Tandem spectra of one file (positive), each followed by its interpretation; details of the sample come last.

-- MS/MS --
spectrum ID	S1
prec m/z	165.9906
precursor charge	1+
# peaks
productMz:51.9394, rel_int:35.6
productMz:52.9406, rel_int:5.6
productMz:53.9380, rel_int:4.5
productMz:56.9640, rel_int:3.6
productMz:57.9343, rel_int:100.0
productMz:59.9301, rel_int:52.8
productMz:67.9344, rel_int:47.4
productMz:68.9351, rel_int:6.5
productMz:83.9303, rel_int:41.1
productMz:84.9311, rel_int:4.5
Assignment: Likely inorganic or metal-containing ion. Retention time: 1246 s.

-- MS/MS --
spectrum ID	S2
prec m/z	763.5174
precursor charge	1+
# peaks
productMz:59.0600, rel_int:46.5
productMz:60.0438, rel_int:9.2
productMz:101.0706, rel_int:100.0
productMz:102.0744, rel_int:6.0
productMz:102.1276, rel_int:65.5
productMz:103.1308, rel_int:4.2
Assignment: Fragments with one fitting formula: 102.1276 C6H16N+, 101.0706 C4H9N2O+, 60.0438 C2H6NO+, 59.0600 C2H7N2+. Retention time: 1216 s.

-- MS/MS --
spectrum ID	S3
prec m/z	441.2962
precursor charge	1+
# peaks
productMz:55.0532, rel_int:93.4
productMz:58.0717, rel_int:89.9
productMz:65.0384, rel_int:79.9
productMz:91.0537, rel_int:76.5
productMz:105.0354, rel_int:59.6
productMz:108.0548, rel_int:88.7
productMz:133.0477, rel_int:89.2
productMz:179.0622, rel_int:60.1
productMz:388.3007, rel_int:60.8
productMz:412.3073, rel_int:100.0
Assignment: Fragments with one fitting formula: 108.0548 C5H6N3+, 91.0537 C7H7+, 65.0384 C5H5+. Possible markers: 91.0537 (benzyl or tropylium). Retention time: 1123 s.

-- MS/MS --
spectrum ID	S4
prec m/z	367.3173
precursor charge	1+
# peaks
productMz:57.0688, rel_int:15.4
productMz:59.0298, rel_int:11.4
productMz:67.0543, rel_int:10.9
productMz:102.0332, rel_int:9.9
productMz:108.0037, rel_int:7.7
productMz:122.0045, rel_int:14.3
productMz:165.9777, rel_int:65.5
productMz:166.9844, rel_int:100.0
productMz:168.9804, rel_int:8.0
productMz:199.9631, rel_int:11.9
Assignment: Fragments with one fitting formula: 102.0332 C7H4N+, 67.0543 C5H7+. Retention time: 1114 s.

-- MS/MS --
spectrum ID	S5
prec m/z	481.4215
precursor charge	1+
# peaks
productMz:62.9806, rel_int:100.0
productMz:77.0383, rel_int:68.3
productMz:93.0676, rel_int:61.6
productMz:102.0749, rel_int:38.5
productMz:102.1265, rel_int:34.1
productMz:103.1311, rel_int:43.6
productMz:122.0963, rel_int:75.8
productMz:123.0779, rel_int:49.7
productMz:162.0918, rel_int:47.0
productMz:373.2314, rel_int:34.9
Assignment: Fragments with one fitting formula: 122.0963 C8H12N+, 77.0383 C6H5+. Retention time: 1141 s.

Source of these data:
Listed for the study as a whole: bacterial community associated with wheatgrass, Agropyron cristatum
MS platform: Agilent iFunnel 6550 Q-ToF LC/MS System
Study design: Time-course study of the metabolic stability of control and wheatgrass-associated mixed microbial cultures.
Sample: material: mixed microbial culture
Data set: Metabolic output from Wheatgrass Mixed Microbial Culture
